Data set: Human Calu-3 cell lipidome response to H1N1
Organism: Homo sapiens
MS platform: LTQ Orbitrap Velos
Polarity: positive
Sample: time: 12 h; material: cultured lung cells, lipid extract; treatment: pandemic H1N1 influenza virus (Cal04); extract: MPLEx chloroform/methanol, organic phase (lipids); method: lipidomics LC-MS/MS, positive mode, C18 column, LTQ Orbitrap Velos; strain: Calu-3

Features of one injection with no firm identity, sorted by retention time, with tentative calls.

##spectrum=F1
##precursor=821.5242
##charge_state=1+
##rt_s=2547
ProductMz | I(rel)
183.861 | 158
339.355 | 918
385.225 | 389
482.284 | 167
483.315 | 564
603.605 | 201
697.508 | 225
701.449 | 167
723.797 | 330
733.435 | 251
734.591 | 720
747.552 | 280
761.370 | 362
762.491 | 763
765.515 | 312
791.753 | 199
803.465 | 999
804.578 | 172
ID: Ion formula probably C46H78O10P+. A better scan would help confirm this. Much of the strong signal is not assigned to this ion.

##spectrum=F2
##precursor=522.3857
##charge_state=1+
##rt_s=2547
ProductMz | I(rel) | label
155.008 | 41 | C3H8O5P+
350.374 | 999 | C24H48N+
368.384 | 376 | C24H50NO+
448.349 | 112 | C24H51NO4P+ loss of C3H6O2
504.375 | 144 | C27H55NO5P+ loss of H2O
522.385 | 114 | C27H57NO6P+ (precursor)
ID: Tentatively the lipid LPE O-22:1 (C27H56NO6P, [M+H]+).

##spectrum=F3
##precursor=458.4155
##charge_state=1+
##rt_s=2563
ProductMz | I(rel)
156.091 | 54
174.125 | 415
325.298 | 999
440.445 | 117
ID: Composition C27H56NO4+; not identified further. A better scan would help confirm this.

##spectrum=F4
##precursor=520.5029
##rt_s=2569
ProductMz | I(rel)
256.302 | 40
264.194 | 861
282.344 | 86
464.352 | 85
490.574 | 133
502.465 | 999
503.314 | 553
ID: Composition C34H66NO2+; not identified further. A better scan would help confirm this. Much of the strong signal is not assigned to this ion.

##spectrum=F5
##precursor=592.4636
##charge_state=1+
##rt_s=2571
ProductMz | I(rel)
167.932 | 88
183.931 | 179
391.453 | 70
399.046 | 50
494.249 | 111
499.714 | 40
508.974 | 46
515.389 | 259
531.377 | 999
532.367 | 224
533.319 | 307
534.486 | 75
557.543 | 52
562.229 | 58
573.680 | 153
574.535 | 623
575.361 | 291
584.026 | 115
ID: Composition C32H67NO6P+; not identified further. A better scan would help confirm this. Much of the strong signal is not assigned to this ion.

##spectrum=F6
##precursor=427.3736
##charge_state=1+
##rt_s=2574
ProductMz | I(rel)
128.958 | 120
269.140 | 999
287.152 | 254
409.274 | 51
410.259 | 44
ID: Composition C26H51O4+; not identified further. A better scan would help confirm this. Much of the strong signal is not assigned to this ion.

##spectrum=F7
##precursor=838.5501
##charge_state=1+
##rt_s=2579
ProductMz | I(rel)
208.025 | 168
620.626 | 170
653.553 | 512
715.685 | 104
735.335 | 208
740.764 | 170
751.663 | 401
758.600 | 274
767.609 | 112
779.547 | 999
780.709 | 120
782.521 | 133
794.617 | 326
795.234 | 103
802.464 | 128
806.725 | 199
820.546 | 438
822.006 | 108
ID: Ion formula probably C46H81NO10P+.

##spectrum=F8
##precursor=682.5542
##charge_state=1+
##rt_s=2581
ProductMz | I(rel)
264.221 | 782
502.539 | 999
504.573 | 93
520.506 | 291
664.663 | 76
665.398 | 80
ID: Ion formula probably C40H76NO7+. A better scan would help confirm this.

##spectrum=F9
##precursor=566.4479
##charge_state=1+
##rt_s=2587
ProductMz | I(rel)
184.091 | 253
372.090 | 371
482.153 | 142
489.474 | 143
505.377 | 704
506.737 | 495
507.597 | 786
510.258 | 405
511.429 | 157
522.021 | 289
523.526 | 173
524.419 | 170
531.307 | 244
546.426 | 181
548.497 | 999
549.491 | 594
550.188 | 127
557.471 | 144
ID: Composition C30H65NO6P+; not identified further. A better scan would help confirm this. Much of the strong signal is not assigned to this ion.

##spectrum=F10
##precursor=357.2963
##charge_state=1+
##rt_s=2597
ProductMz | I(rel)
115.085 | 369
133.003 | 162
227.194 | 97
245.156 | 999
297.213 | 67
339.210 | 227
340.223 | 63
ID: Ion formula probably C21H41O4+. Another ion of the same compound would help confirm this. Much of the strong signal is not assigned to this ion.

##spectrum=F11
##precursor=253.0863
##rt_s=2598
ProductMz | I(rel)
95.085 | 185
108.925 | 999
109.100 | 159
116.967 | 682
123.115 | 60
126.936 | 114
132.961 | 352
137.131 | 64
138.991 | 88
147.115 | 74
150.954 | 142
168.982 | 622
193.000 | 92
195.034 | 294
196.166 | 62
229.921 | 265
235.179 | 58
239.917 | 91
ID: By mass alone: 147.115 C11H15+, 123.115 C9H15+, 109.100 C8H13+, 95.085 C7H11+.

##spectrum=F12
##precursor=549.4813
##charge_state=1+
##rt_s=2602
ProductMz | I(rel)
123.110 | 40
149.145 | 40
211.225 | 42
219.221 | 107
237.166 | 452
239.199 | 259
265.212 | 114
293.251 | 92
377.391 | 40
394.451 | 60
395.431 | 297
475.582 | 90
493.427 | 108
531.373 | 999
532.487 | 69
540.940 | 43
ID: Composition C35H65O4+; not identified further. A better scan would help confirm this. Much of the strong signal is not assigned to this ion.

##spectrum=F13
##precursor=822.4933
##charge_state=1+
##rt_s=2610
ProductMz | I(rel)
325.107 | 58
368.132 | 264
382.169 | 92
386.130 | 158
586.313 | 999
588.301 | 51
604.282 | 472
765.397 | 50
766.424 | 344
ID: Ion formula probably C48H69N3NaO7+. A better scan would help confirm this.

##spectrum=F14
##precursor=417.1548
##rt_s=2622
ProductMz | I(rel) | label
91.053 | 17 | C7H7+
117.009 | 30 | 
147.019 | 62 | C5H8O3P+
147.115 | 262 | C11H15+
159.019 | 17 | C6H8O3P+
159.079 | 20 | C11H11O+
161.131 | 24 | C12H17+
165.029 | 56 | 
189.162 | 24 | C14H21+
210.989 | 25 | C5H9O5P2+
215.081 | 17 | C10H16O3P+
215.141 | 52 | C15H19O+
223.049 | 66 | C11H12O3P+
229.000 | 328 | C5H11O6P2+
279.111 | 55 | C15H20O3P+
305.030 | 71 | C11H15O6P2+
361.093 | 158 | C15H23O6P2+ loss of C4H8
417.154 | 999 | C19H31O6P2+ (precursor)
ID: [M+H]+ of C19H30O6P2; a weak lead is CC(C)(C)c1ccc(OP2OCC3(COP(O)OC3)CO2)c(C(C)(C)C)c1 or something close to it.
Structure candidates for C19H30O6P2 [M+H]+, most likely first: CC(C)(C)c1ccc(OP2OCC3(COP(O)OC3)CO2)c(C(C)(C)C)c1 35%; not listed 65%

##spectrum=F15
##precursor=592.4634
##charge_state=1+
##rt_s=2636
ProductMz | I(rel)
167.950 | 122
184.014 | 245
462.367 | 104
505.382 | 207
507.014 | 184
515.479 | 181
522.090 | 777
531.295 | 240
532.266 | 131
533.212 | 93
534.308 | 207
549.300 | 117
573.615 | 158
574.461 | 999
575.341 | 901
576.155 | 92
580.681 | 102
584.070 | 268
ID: Composition C32H67NO6P+; not identified further. A better scan would help confirm this. Much of the strong signal is not assigned to this ion.

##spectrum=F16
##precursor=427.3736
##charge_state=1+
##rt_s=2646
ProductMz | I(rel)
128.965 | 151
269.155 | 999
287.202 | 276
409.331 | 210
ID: Composition C26H51O4+; not identified further. A better scan would help confirm this. Much of the strong signal is not assigned to this ion.

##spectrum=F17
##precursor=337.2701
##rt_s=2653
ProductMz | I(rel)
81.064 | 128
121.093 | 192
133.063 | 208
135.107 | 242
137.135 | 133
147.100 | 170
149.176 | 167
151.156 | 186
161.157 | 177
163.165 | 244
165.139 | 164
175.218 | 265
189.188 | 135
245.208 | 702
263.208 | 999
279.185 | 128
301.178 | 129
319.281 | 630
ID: Ion formula probably C21H37O3+. A better scan would help confirm this. Much of the strong signal is not assigned to this ion.

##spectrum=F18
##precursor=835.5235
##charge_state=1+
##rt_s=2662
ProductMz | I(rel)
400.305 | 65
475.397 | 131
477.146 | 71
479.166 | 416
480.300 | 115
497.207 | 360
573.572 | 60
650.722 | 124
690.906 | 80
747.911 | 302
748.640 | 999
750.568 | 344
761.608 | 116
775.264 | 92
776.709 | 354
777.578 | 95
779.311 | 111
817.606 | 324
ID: Ion formula probably C43H80O13P+. Another ion of the same compound would help confirm this. Much of the strong signal is not assigned to this ion.

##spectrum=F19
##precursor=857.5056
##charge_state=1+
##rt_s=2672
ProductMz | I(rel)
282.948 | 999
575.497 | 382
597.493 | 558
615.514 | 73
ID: Ion formula probably C43H79NaO13P+. A better scan would help confirm this.

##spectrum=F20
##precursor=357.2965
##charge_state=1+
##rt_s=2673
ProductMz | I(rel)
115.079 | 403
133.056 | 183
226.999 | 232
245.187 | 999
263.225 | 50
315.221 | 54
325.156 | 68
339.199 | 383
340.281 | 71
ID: Ion formula probably C21H41O4+. Another ion of the same compound would help confirm this. Much of the strong signal is not assigned to this ion.

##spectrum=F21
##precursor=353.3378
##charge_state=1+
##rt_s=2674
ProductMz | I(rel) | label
95.084 | 172 | C7H11+
97.100 | 164 | C7H13+
100.075 | 129 | 
109.100 | 207 | C8H13+
111.116 | 131 | C8H15+
116.967 | 163 | 
121.100 | 86 | C9H13+
123.116 | 198 | C9H15+
128.950 | 70 | 
135.115 | 89 | C10H15+
137.131 | 122 | C10H17+
151.147 | 101 | C11H19+
156.137 | 175 | 
193.193 | 69 | C14H25+
267.266 | 69 | C18H35O+ loss of C5H10O
274.967 | 72 | 
285.276 | 999 | C18H37O2+ loss of C5H8
330.912 | 137 | 
ID: C23H45O2+; most likely C23H44O2 as [M+H]+. No structure assigned.

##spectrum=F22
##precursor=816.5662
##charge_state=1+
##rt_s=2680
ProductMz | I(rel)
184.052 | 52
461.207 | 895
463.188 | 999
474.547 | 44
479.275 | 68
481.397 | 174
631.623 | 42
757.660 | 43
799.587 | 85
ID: Composition C44H83NO10P+; not identified further. A better scan would help confirm this. Much of the strong signal is not assigned to this ion.

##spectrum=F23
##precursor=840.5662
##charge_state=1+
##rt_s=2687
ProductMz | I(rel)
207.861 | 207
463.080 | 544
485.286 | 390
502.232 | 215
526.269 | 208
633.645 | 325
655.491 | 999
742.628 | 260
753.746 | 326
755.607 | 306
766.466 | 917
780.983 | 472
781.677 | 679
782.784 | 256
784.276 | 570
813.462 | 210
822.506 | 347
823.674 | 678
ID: Ion formula probably C46H83NO10P+. Much of the strong signal is not assigned to this ion.

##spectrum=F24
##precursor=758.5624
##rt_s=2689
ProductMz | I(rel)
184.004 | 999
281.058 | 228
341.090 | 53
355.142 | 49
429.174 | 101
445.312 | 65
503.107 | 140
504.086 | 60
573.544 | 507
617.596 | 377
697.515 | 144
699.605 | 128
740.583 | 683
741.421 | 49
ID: Ion formula probably C42H81NO8P+.

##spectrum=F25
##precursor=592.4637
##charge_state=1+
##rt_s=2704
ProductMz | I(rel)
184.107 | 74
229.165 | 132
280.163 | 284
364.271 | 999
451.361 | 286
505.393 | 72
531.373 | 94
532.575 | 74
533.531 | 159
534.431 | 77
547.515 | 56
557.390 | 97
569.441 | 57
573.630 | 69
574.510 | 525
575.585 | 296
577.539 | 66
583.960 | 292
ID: Composition C32H67NO6P+; not identified further. A better scan would help confirm this.
